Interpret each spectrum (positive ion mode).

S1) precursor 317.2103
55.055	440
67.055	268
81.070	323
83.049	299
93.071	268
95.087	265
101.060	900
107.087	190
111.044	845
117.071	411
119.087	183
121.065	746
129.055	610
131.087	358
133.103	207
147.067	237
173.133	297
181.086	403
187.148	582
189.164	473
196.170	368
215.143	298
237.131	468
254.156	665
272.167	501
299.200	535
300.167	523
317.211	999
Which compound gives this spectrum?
Precursor loses H2O to 299.200. Low-mass fragments fit 173.133 C13H17+, 107.087 C8H11+, 95.087 C7H11+, 93.071 C7H9+, 81.070 C6H9+, 67.055 C5H7+, 55.055 C4H7+. No formula scored well. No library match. RT = 202 s

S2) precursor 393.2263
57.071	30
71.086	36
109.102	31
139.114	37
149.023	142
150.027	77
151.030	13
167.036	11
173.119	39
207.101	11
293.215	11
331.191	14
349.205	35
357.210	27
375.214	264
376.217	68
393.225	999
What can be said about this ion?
C20H34NaO6+; most likely C20H34O6 as [M+Na]+. No structure assigned. RT = 219 s.
Annotated peaks: 393.225: C20H34NaO6+ precursor | 375.214: C20H32NaO5+ loss of H2O | 149.023: C8H5O3+ | 109.102: C8H13+ | 71.086: C5H11+ | 57.071: C4H9+
Structure candidates for C20H34O6 [M+Na]+, most likely first: 6-keto-PGF1a, CCCCCC(O)C=CC1C(O)CC(O)C1CC(=O)CCCCC(=O)O 0.30 | 19R-Hydroxy-PGE1, CC(O)CCCC(O)C=CC1C(O)CC(=O)C1CCCCCCC(=O)O 0.08 | CC1(O)CC23CC1CCC2C(C)(O)C1CC(O)C(C)(C)C1(O)C(O)C3O 0.07 | grayanotoxin III, CC1(O)CC23CC(O)C4(O)C(CC(O)C4(C)C)C(C)(O)C2CCC1C3O 0.05 | 19-hydroxyprostaglandin H1, CC(O)CCCC(O)C=CC1C2CC(OO2)C1CCCCCCC(=O)O 0.03 | none of these 0.47

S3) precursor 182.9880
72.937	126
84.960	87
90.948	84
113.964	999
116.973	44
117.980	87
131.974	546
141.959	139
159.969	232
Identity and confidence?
Likely inorganic or metal-containing ion. RT = 223 s

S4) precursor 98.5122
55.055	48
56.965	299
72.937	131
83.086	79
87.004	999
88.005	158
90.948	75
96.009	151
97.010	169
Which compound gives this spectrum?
No formula scored well. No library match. RT = 237 s

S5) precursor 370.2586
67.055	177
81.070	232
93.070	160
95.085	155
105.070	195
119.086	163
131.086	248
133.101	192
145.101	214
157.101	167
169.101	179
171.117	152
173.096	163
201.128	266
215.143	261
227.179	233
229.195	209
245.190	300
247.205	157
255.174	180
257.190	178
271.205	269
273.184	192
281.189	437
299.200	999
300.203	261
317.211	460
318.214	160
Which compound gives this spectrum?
[M+NH4]+ of C20H32O5; probably Prostaglandin E2, CCCCCC(O)C=CC1C(O)CC(=O)C1CC=CCCCC(=O)O or a near isomer. Likely class: Fatty Acyls. RT = 237 s.
Annotated peaks: 317.211: C20H29O3+ loss of 2 H2O + NH3 | 299.200: C20H27O2+ loss of H9NO3 | 281.189: C20H25O+ loss of H11NO4 | 273.184: C18H25O2+ loss of C2H11NO3 | 271.205: C19H27O+ loss of CH9NO4 | 257.190: C18H25O+ | 255.174: C18H23O+ | 247.205: C17H27O+ | 245.190: C17H25O+ | 229.195: C17H25+ | 227.179: C17H23+ | 201.128: C14H17O+ | 173.096: C12H13O+ | 171.117: C13H15+ | 169.101: C13H13+ | 157.101: C12H13+ | 145.101: C11H13+ | 133.101: C10H13+ | 131.086: C10H11+ | 119.086: C9H11+ | 105.070: C8H9+ | 95.085: C7H11+ | 93.070: C7H9+ | 81.070: C6H9+ | 67.055: C5H7+
Structure candidates for C20H32O5 [M+NH4]+, most likely first: Prostaglandin E2, CCCCCC(O)C=CC1C(O)CC(=O)C1CC=CCCCC(=O)O 0.49 | CCCCCC=CCC1C(=O)CC(O)C1C=CC(O)CCCC(=O)O 0.09 | none of these 0.42

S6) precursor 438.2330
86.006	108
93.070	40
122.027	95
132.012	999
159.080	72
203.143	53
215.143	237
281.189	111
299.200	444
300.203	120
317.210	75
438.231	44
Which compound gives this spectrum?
C23H36NO5S+; most likely C23H35NO5S as [M+H]+. No structure assigned. RT = 213 s.
Annotated peaks: 438.231: C23H36NO5S+ precursor | 317.210: C20H29O3+ | 299.200: C20H27O2+ | 281.189: C20H25O+ | 215.143: C15H19O+ | 203.143: C14H19O+ | 159.080: C11H11O+ | 132.012: C4H6NO2S+ | 122.027: C3H8NO2S+ | 93.070: C7H9+ | 86.006: C3H4NS+

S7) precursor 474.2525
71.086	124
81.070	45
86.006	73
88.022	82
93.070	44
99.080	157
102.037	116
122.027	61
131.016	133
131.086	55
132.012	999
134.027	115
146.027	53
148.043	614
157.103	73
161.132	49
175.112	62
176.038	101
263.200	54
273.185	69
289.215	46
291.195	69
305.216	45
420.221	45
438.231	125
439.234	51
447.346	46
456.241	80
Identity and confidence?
C23H40NO7S+; most likely C23H39NO7S as [M+H]+. No structure assigned. Likely class: Carboxylic acids and derivatives. RT = 206 s.
Annotated peaks: 456.241: C23H38NO6S+ loss of H2O | 438.231: C23H36NO5S+ loss of 2 H2O | 420.221: C23H34NO4S+ loss of 3 H2O | 305.216: C16H33O3S+ | 291.195: C18H27O3+ | 289.215: C19H29O2+ | 273.185: C18H25O2+ | 263.200: C17H27O2+ | 176.038: C6H10NO3S+ | 175.112: C12H15O+ | 161.132: C12H17+ | 148.043: C5H10NO2S+ | 146.027: C5H8NO2S+ | 134.027: C4H8NO2S+ | 132.012: C4H6NO2S+ | 131.086: C10H11+ | 131.016: C5H7O2S+ | 122.027: C3H8NO2S+ | 102.037: C4H8NS+ | 99.080: C6H11O+ | 93.070: C7H9+ | 88.022: C3H6NS+ | 86.006: C3H4NS+ | 81.070: C6H9+ | 71.086: C5H11+

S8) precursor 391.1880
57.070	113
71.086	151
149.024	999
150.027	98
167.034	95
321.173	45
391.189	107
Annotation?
[M+K]+ of C20H32O5; probably Prostaglandin E2, CCCCCC(O)C=CC1C(O)CC(=O)C1CC=CCCCC(=O)O or a near isomer. Another ion of the same compound would help confirm this. RT = 239 s.
Annotated peaks: 391.189: C20H32KO5+ precursor | 167.034: C8H7O4+ | 149.024: C8H5O3+ | 71.086: C5H11+ | 57.070: C4H9+

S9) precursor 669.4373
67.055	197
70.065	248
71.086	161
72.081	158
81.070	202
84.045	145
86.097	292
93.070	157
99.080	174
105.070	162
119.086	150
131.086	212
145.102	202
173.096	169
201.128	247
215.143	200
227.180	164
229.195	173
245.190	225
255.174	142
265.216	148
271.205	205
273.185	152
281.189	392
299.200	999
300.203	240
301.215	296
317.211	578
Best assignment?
Low-mass fragments fit 145.102 C11H13+, 131.086 C10H11+, 119.086 C9H11+, 105.070 C8H9+, 93.070 C7H9+, 86.097 C5H12N+, 84.045 C4H6NO+, 81.070 C6H9+, 72.081 C4H10N+, 71.086 C5H11+, 70.065 C4H8N+, 67.055 C5H7+. Commonly read as 86.097 (leucine or isoleucine immonium), 70.065 (proline immonium), though other structures fit. No formula scored well. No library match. RT = 240 s

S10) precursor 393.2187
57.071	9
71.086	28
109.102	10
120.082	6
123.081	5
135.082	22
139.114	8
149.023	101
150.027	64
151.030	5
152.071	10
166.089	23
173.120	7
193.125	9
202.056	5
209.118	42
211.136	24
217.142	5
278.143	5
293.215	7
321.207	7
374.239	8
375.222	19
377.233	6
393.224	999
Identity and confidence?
Low-mass fragments fit 123.081 C8H11O+, 109.102 C8H13+, 71.086 C5H11+, 57.071 C4H9+. No formula scored well. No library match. RT = 209 s

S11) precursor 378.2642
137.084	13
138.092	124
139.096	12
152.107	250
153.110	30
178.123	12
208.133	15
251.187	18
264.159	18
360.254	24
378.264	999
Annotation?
Tentative composition C22H36NO4+. This scan alone may not settle the call. RT = 198 s.
Annotated peaks: 378.264: C22H36NO4+ precursor | 360.254: C22H34NO3+ loss of H2O | 264.159: C15H22NO3+ | 208.133: C12H18NO2+ | 178.123: C11H16NO+ | 152.107: C9H14NO+ | 138.092: C8H12NO+

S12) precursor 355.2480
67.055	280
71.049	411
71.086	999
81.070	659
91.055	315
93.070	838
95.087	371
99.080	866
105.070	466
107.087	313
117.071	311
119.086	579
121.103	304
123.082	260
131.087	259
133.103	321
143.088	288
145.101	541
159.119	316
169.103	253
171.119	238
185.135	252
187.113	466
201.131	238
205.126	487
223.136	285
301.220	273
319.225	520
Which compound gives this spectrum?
Tentatively 13,14-dihydro-15-keto-PGF2alpha (LMFA03010027), CCCCCC(=O)CCC1C(O)CC(O)C1CC=CCCCC(=O)O (C20H34O5, [M+H]+). RT = 215 s.
Annotated peaks: 319.225: C20H31O3+ loss of 2 H2O | 187.113: C13H15O+ | 145.101: C11H13+ | 119.086: C9H11+ | 107.087: C8H11+ | 105.070: C8H9+ | 99.080: C6H11O+ | 95.087: C7H11+ | 93.070: C7H9+ | 91.055: C7H7+ | 81.070: C6H9+ | 71.086: C5H11+ | 71.049: C4H7O+ | 67.055: C5H7+
Structure candidates for C20H34O5 [M+H]+, most likely first: 13,14-dihydro-15-keto-PGF2alpha (LMFA03010027), CCCCCC(=O)CCC1C(O)CC(O)C1CC=CCCCC(=O)O 0.66 | none of these 0.34

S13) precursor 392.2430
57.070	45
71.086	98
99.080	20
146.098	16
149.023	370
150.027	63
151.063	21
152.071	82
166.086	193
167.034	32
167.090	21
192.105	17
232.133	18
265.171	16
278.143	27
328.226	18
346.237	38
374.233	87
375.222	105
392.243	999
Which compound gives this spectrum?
Tentative composition C22H34NO5+. RT = 201 s.
Annotated peaks: 392.243: C22H34NO5+ precursor | 374.233: C22H32NO4+ loss of H2O | 346.237: C21H32NO3+ loss of CH2O2 | 328.226: C21H30NO2+ loss of CH2O2 + H2O | 232.133: C14H18NO2+ | 167.034: C8H7O4+ | 166.086: C9H12NO2+ | 152.071: C8H10NO2+ | 149.023: C8H5O3+ | 99.080: C6H11O+ | 71.086: C5H11+ | 57.070: C4H9+

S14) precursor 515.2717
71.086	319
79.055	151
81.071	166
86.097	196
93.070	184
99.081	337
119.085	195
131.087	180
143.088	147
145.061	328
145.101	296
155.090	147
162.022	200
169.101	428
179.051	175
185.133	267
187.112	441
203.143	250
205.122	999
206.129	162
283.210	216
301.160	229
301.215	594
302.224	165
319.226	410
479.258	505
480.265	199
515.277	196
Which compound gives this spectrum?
Low-mass fragments fit 169.101 C13H13+, 145.101 C11H13+, 119.085 C9H11+, 99.081 C6H11O+, 93.070 C7H9+, 86.097 C5H12N+, 81.071 C6H9+, 79.055 C6H7+, 71.086 C5H11+. Commonly read as 86.097 (leucine or isoleucine immonium), though other structures fit. No formula scored well. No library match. RT = 212 s

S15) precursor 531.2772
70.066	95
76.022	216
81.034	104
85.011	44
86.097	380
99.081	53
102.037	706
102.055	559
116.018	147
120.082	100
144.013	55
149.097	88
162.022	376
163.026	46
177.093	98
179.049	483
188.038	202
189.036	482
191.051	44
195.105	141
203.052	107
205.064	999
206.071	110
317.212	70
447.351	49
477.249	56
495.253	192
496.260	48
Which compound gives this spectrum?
Low-mass fragments fit 149.097 C10H13O+, 102.055 C4H8NO2+, 99.081 C6H11O+, 86.097 C5H12N+, 81.034 C5H5O+, 70.066 C4H8N+. Commonly read as 86.097 (leucine or isoleucine immonium), though other structures fit. No formula scored well. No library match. RT = 205 s

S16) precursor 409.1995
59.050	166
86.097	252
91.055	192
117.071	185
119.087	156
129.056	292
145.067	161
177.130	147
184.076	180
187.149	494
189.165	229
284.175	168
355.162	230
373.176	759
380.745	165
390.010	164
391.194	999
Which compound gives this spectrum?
Low-mass fragments fit 119.087 C9H11+, 117.071 C9H9+, 91.055 C7H7+, 86.097 C5H12N+, 59.050 C3H7O+. Commonly read as 91.055 (benzyl or tropylium), 86.097 (leucine or isoleucine immonium), though other structures fit. No formula scored well. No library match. RT = 203 s

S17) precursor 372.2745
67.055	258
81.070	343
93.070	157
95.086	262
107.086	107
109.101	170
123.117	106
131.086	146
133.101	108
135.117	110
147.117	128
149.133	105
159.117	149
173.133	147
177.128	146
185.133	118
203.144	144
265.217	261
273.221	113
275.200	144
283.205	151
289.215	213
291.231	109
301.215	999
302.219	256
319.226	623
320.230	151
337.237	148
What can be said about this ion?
C20H38NO5+; most likely C20H34O5 as [M+NH4]+. No structure assigned. Likely class: Fatty Acyls. RT = 241 s.
Annotated peaks: 337.237: C20H33O4+ loss of H2O + NH3 | 319.226: C20H31O3+ loss of 2 H2O + NH3 | 301.215: C20H29O2+ loss of H9NO3 | 291.231: C19H31O2+ loss of CH7NO3 | 289.215: C19H29O2+ loss of CH9NO3 | 283.205: C20H27O+ loss of H11NO4 | 275.200: C18H27O2+ loss of C2H11NO3 | 273.221: C19H29O+ loss of CH9NO4 | 265.217: C17H29O2+ | 203.144: C14H19O+ | 185.133: C14H17+ | 177.128: C12H17O+ | 173.133: C13H17+ | 159.117: C12H15+ | 149.133: C11H17+ | 147.117: C11H15+ | 135.117: C10H15+ | 133.101: C10H13+ | 131.086: C10H11+ | 123.117: C9H15+ | 109.101: C8H13+ | 107.086: C8H11+ | 95.086: C7H11+ | 93.070: C7H9+ | 81.070: C6H9+ | 67.055: C5H7+
Structure candidates for C20H34O5 [M+NH4]+, most likely first: alprostadil, CCCCCC(O)C=CC1C(O)CC(=O)C1CCCCCCC(=O)O 0.30 | CCCCCC1C(=O)CC(O)C1C=CC(O)CCCCCCC(=O)O 0.06 | Prostaglandin H1, CCCCCC(O)C=CC1C2CC(OO2)C1CCCCCCC(=O)O 0.05 | CCCCCC(O)C=CC1CC(O)C(=O)C1CCCCCCC(=O)O 0.05 | none of these 0.54

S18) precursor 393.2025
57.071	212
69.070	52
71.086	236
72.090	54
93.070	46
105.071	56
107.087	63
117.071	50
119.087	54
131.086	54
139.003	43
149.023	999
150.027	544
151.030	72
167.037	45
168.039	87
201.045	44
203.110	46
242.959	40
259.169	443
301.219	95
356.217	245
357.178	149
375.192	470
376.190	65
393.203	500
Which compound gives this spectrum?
Tentative composition C20H34KO5+. Another ion of the same compound would help confirm this. RT = 245 s.
Annotated peaks: 393.203: C20H34KO5+ precursor | 375.192: C20H32KO4+ loss of H2O | 301.219: C20H29O2+ loss of H5KO3 | 259.169: C17H23O2+ | 149.023: C8H5O3+ | 131.086: C10H11+ | 119.087: C9H11+ | 117.071: C9H9+ | 105.071: C8H9+ | 93.070: C7H9+ | 71.086: C5H11+ | 69.070: C5H9+ | 57.071: C4H9+

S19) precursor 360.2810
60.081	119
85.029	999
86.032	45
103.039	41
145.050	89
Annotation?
Low-mass fragments fit 85.029 C4H5O2+, 60.081 C3H10N+. Commonly read as 85.029 (the acylcarnitine marker), though other structures fit. No formula scored well. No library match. RT = 242 s

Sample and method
Organism or sample type: Mus musculus
MS platform: Q-Exactive
Preparation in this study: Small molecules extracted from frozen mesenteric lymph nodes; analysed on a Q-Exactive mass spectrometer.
Run details: latitude and longitude as deposited: 32.84 N, 117.26 W; treatment: room air control; genotype: LDLR knockout; time: 8 weeks; medium: high-fat diet; material: mesenteric lymph node
Data set: Mouse Mesenteric Lymph Node Metabolites
MassIVE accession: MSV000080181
